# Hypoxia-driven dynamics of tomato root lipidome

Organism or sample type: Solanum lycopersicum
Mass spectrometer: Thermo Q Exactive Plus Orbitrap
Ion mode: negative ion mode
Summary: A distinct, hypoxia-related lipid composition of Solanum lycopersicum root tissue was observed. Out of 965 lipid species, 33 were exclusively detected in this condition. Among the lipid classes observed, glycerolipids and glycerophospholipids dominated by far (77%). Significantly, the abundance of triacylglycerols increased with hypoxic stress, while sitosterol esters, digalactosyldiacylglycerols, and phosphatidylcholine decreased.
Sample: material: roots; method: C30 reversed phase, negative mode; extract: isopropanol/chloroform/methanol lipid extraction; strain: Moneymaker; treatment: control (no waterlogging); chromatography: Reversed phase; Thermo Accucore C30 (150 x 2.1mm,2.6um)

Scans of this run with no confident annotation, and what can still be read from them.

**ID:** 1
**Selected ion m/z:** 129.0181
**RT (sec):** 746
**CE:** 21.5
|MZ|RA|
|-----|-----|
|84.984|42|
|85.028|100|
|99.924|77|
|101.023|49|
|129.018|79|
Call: Reads as inorganic or metal-containing ion. Confidence 0.80. The spectrum may be mixed.

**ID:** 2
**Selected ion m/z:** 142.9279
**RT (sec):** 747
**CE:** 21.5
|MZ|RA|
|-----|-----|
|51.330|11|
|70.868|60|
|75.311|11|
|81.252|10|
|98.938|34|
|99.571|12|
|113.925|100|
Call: Reads as inorganic or metal-containing ion. This scan alone may not settle the call. Confidence 0.78.

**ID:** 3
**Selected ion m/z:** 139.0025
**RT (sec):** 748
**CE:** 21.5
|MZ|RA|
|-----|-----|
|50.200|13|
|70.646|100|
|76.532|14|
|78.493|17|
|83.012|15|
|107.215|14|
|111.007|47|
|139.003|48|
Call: Reads as inorganic or metal-containing ion. This scan alone may not settle the call. Confidence 0.78.

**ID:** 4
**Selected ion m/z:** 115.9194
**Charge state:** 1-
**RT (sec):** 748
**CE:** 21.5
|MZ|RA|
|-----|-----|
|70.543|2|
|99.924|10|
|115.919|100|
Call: Reads as inorganic or metal-containing ion. This scan alone may not settle the call. Confidence 0.78.

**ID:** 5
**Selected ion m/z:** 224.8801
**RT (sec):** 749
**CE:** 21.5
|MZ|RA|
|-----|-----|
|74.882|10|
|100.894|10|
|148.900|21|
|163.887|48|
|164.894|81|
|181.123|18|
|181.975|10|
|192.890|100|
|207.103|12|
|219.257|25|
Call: Reads as inorganic or metal-containing ion. Confidence 0.80.

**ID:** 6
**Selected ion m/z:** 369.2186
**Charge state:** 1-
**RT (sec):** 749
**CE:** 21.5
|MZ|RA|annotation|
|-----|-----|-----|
|175.799|22||
|233.166|70|C14H21N2O-|
|236.767|24||
|262.954|20||
|295.181|100|C19H23N2O- (C3H6O2 lost)|
|314.760|19||
Call: Best ion formula, uncertain: C22H29N2O3-. This scan alone may not settle the call. Confidence 0.83.

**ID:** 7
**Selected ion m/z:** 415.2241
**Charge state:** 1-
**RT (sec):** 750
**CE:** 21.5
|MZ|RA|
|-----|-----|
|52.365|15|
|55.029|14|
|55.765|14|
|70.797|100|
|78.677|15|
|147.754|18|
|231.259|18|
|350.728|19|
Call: Best ion formula, uncertain: C23H31N2O5-. This ion alone may not settle the call. Much of the strong signal is not assigned to this ion.

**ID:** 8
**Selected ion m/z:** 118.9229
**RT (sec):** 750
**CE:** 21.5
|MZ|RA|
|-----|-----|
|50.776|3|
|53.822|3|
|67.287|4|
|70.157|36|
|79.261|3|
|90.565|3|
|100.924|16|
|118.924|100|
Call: Reads as inorganic or metal-containing ion. This scan alone may not settle the call. Confidence 0.78. The spectrum may be mixed.

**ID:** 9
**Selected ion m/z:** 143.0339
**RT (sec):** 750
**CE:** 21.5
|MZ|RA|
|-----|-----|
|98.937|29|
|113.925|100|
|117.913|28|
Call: Reads as inorganic or metal-containing ion. This scan alone may not settle the call. Confidence 0.78. The spectrum may be mixed.

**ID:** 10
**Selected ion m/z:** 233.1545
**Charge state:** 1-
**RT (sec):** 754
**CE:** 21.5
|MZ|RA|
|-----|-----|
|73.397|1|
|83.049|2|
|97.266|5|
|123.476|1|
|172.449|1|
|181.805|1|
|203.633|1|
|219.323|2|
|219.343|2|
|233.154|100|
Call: Best ion formula, uncertain: C15H21O2-. This scan alone may not settle the call.

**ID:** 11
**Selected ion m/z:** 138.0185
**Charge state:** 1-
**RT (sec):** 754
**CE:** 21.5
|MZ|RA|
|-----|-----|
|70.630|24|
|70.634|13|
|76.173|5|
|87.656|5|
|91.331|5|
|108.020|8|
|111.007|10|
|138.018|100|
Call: Reads as inorganic or metal-containing ion. This scan alone may not settle the call. Confidence 0.78.

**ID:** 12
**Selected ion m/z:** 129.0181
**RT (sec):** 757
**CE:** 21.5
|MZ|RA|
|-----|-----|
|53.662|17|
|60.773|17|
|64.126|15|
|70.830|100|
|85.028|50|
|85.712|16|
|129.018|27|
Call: Reads as inorganic or metal-containing ion. This scan alone may not settle the call. Confidence 0.78. The spectrum may be mixed.

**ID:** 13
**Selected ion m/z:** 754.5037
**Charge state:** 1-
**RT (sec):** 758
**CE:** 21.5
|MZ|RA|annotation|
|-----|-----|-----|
|117.129|5|C7H17O-|
|240.013|6||
|247.773|5||
|269.250|29||
|271.339|5||
|277.217|95|C18H29O2-|
|277.245|9||
|303.988|5||
|405.240|7||
|754.503|100|C41H73NO9P- precursor|
Call: Best ion formula, uncertain: C41H73NO9P-. Likely class: Glycerophospholipids. Confidence 0.51.

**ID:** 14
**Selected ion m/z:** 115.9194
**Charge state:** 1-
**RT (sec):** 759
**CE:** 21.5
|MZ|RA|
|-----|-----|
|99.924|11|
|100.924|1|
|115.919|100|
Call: Reads as inorganic or metal-containing ion. This scan alone may not settle the call. Confidence 0.78.

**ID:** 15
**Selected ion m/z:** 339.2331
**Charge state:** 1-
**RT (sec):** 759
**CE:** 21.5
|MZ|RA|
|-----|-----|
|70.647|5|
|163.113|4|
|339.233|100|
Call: Ion formula C23H31O2-; adduct and structure open. This scan alone may not settle the call.

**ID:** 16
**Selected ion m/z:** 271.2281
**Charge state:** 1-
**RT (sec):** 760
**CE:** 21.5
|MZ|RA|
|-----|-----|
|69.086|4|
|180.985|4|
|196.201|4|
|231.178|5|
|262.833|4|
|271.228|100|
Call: Best ion formula, uncertain: C16H31O3-.

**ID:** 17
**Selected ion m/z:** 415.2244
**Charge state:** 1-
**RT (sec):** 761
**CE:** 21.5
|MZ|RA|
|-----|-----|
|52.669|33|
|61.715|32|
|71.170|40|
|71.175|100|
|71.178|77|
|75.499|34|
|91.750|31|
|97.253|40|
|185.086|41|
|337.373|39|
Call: Best ion formula, uncertain: C23H31N2O5-. This ion alone may not settle the call. Much of the strong signal is not assigned to this ion.

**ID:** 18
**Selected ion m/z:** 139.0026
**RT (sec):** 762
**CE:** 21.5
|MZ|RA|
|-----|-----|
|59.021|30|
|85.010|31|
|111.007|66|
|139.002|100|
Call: Reads as inorganic or metal-containing ion. This scan alone may not settle the call. Confidence 0.78.

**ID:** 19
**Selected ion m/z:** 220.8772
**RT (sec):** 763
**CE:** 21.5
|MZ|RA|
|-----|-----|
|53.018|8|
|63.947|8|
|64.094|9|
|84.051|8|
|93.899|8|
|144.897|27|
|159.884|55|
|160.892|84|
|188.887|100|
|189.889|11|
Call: Reads as inorganic or metal-containing ion. Confidence 0.80.

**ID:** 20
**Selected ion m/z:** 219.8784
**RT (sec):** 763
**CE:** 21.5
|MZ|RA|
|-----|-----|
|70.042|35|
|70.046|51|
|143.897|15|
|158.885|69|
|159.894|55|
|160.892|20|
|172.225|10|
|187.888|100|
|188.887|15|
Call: Reads as inorganic or metal-containing ion. Confidence 0.80.

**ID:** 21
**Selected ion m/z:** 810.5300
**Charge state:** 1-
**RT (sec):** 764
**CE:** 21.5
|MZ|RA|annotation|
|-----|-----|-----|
|90.062|3||
|112.984|5||
|212.033|1||
|279.233|100|C18H31O2-|
|415.226|2||
|530.289|2||
|548.300|4|C26H47NO9P-|
|764.487|4||
|810.530|57|C44H77NO10P- precursor|
Call: Likely the lipid PS 38:4 (C44H78NO10P, [M-H]-). Confidence 0.86.

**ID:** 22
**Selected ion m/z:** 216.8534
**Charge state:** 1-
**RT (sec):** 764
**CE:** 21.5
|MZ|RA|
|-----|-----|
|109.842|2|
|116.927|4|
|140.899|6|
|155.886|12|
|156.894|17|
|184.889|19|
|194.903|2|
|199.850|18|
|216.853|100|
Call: Reads as inorganic or metal-containing ion. Confidence 0.80.

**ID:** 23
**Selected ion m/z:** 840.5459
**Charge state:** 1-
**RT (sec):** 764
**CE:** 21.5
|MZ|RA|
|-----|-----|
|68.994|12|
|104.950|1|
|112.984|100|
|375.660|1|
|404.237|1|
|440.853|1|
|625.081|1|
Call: Best ion formula, uncertain: C43H77F3NO11-. This ion alone may not settle the call.

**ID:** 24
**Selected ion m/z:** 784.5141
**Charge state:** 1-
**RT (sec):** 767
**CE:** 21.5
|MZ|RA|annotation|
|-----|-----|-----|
|212.033|1||
|255.233|31|C16H31O2-|
|277.217|100|C18H29O2-|
|279.233|1||
|391.225|2||
|506.289|1||
|524.299|5|C24H47NO9P-|
|528.275|1||
|738.472|4|C40H69NO9P- (C2H6O lost)|
|784.514|74|C42H75NO10P- precursor|
Call: Likely the lipid PS 36:3 (C42H76NO10P, [M-H]-). Confidence 0.85.

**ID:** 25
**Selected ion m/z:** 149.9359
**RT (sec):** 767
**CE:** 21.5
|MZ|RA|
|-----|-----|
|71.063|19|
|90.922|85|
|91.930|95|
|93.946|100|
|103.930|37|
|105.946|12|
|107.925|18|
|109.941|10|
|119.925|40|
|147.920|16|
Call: Reads as inorganic or metal-containing ion. Confidence 0.80.

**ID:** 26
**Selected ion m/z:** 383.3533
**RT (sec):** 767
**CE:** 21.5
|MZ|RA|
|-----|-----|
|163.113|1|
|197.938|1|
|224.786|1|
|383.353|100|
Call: Ion formula C24H47O3-; adduct and structure open. This scan alone may not settle the call.

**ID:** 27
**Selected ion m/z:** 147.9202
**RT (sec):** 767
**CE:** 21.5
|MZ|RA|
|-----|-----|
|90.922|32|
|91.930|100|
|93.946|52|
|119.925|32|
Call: Reads as inorganic or metal-containing ion. Confidence 0.80.

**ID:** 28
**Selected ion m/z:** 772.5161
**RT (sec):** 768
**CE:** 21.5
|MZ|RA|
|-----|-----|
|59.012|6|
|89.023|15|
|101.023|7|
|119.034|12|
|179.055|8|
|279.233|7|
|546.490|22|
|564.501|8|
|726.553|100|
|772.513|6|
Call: Ion formula C41H75NO10P-; adduct and structure open. This scan alone may not settle the call. Much of the strong signal is not assigned to this ion. The spectrum may be mixed.

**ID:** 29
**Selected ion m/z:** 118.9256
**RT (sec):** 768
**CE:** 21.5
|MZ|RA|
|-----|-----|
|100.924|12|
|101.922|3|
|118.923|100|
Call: Reads as inorganic or metal-containing ion. This scan alone may not settle the call. Confidence 0.78. The spectrum may be mixed.

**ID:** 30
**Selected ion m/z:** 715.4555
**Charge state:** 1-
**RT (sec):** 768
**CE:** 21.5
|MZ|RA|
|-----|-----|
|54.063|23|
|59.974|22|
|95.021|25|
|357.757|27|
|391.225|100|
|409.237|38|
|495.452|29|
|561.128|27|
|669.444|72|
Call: Ion formula C38H68O10P-; adduct and structure open. This scan alone may not settle the call.
